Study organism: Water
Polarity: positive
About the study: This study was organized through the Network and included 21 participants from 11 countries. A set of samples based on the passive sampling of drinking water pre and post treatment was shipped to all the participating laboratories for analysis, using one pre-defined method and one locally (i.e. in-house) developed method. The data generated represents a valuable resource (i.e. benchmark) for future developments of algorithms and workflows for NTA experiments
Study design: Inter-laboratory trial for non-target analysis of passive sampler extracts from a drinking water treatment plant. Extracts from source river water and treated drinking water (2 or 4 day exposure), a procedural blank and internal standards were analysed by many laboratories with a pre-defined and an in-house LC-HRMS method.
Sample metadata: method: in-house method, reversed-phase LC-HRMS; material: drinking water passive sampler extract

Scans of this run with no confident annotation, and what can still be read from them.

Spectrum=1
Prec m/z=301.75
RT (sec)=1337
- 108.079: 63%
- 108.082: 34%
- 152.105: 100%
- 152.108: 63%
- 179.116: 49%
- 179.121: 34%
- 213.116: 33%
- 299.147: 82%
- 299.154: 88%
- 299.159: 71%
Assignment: Formula: undetermined. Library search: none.

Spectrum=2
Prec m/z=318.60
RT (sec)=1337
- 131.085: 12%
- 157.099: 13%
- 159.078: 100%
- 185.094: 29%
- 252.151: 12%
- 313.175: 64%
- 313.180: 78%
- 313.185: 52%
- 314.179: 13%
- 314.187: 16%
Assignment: Formula: undetermined. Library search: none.

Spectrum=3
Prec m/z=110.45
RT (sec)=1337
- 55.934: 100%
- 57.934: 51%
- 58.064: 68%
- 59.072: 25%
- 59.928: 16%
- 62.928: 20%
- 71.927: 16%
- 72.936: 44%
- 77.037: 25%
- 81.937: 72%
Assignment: Formula: undetermined. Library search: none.

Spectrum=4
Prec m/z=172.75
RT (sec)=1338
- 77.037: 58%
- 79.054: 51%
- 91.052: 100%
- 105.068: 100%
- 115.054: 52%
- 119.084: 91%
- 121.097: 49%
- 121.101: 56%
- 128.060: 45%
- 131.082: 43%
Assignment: Formula: undetermined. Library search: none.

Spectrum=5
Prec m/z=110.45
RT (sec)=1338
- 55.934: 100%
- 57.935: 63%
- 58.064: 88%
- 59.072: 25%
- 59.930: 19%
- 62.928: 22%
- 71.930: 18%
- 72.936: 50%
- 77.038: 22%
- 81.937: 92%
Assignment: Formula: undetermined. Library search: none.

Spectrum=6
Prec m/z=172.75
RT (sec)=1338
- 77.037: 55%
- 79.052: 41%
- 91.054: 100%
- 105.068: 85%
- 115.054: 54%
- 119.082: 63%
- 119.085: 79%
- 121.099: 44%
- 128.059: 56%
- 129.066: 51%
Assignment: Formula: undetermined. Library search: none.

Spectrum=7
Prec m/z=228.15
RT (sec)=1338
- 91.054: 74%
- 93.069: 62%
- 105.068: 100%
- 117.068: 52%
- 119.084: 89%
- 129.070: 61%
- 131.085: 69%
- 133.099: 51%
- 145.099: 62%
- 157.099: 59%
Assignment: Low-mass fragments fit 131.085 C10H11+, 129.070 C10H9+. Formula: undetermined. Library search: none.

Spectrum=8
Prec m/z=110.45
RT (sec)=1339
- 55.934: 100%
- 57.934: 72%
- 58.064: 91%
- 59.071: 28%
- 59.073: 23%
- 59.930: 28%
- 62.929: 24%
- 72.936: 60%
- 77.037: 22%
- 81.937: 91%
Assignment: Formula: undetermined. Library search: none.

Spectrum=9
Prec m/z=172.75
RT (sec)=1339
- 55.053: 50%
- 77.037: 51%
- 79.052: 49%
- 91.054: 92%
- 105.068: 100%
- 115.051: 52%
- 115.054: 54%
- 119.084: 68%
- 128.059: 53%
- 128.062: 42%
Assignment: Formula: undetermined. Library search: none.

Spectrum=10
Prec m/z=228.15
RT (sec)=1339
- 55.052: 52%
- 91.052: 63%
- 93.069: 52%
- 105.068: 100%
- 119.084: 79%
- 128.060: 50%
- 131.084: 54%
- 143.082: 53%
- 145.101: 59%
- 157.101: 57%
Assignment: Formula: undetermined. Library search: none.

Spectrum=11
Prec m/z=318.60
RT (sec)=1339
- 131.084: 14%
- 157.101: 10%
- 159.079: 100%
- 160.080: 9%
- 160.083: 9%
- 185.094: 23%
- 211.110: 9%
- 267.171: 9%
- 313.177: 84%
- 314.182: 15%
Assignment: Formula: undetermined. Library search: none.

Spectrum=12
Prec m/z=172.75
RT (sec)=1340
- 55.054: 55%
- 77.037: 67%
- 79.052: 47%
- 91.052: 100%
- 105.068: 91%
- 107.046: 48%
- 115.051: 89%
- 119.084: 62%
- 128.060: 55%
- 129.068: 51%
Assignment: Formula: undetermined. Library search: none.

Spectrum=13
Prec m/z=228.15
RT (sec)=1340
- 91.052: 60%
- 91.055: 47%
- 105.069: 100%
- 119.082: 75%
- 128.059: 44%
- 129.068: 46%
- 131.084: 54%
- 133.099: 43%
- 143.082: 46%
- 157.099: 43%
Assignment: Formula: undetermined. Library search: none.

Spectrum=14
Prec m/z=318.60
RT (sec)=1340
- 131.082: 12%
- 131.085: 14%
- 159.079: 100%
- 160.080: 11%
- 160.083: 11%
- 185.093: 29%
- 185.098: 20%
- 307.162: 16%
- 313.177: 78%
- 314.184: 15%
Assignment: Formula: undetermined. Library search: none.

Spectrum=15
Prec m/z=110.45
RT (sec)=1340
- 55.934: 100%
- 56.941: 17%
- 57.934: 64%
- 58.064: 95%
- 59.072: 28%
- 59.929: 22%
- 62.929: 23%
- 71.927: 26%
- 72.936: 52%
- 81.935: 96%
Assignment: Formula: undetermined. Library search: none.

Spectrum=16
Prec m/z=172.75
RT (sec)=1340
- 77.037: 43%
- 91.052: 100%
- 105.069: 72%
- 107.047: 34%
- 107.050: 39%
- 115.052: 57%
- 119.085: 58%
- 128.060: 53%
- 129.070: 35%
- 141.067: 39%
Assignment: Formula: undetermined. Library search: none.

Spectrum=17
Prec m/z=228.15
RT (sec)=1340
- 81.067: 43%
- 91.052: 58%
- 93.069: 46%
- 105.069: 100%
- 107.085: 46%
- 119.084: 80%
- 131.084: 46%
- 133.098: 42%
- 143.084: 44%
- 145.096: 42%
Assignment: Formula: undetermined. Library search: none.

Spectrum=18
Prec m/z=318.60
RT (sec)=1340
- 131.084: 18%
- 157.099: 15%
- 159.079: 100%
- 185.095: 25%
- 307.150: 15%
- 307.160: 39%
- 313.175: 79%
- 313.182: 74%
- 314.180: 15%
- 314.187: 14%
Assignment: Formula: undetermined. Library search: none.

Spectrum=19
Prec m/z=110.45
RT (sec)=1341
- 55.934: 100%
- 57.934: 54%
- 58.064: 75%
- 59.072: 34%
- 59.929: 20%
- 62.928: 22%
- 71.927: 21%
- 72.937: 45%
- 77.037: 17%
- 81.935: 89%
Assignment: Formula: undetermined. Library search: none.

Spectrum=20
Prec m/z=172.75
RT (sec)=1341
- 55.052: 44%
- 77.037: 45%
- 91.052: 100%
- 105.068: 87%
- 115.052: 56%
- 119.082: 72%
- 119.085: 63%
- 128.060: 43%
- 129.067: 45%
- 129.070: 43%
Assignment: Formula: undetermined. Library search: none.

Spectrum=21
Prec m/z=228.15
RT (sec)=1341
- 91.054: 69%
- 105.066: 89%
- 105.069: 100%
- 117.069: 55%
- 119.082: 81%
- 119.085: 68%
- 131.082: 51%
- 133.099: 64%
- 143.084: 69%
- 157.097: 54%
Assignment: Low-mass fragments fit 119.085 C9H11+. Formula: undetermined. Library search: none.

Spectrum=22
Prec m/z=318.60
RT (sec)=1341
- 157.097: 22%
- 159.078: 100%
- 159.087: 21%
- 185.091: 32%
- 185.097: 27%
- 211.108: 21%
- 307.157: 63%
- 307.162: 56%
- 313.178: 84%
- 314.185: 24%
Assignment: Formula: undetermined. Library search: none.

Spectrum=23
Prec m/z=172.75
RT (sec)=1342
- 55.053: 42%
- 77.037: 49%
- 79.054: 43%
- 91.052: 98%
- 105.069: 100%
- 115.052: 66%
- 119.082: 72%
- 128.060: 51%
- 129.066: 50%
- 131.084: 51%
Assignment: Formula: undetermined. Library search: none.

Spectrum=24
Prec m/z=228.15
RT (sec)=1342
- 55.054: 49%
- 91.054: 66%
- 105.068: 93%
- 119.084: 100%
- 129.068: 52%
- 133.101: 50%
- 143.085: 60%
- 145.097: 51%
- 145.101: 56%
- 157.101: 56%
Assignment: Low-mass fragments fit 143.085 C11H11+, 55.054 C4H7+. Formula: undetermined. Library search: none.

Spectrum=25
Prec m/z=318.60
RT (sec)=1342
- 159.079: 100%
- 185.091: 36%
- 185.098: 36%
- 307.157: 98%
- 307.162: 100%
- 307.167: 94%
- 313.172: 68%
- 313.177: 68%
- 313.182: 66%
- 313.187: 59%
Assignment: Formula: undetermined. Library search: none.

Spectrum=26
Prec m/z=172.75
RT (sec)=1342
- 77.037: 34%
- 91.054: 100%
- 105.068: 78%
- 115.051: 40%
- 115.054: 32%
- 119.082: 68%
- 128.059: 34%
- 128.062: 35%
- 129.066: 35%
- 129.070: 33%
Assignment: Formula: undetermined. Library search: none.

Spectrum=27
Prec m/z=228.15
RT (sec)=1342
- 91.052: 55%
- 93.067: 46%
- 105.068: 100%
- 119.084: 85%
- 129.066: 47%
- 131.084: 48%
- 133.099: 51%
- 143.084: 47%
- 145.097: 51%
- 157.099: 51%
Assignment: Formula: undetermined. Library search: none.

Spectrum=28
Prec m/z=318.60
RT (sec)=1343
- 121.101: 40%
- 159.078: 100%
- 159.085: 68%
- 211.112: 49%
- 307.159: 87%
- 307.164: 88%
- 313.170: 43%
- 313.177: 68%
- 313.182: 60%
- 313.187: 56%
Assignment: Formula: undetermined. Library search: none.

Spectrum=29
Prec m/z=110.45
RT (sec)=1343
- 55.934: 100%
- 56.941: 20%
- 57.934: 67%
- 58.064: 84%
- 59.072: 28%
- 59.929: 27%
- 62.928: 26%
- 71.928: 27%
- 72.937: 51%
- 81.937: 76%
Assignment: Formula: undetermined. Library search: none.

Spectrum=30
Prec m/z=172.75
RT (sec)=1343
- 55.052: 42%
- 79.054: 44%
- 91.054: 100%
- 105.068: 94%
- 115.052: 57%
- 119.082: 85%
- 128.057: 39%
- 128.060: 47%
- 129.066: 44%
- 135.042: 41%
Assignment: Formula: undetermined. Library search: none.

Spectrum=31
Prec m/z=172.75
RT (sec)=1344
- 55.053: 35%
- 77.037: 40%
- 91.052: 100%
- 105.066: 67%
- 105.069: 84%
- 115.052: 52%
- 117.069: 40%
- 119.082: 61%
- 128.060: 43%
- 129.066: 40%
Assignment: Formula: undetermined. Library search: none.

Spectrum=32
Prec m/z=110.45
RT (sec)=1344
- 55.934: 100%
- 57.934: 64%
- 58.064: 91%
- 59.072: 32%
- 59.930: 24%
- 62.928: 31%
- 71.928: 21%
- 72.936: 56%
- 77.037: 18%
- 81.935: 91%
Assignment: Formula: undetermined. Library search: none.

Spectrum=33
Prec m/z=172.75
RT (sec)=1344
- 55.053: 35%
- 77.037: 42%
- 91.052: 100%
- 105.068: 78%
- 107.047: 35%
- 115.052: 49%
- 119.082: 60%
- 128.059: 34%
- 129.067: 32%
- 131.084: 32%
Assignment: Formula: undetermined. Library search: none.

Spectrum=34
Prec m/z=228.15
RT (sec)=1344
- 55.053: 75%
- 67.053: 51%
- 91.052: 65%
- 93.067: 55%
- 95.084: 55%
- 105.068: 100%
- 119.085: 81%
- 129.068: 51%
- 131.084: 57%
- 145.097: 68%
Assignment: Low-mass fragments fit 119.085 C9H11+. Formula: undetermined. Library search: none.
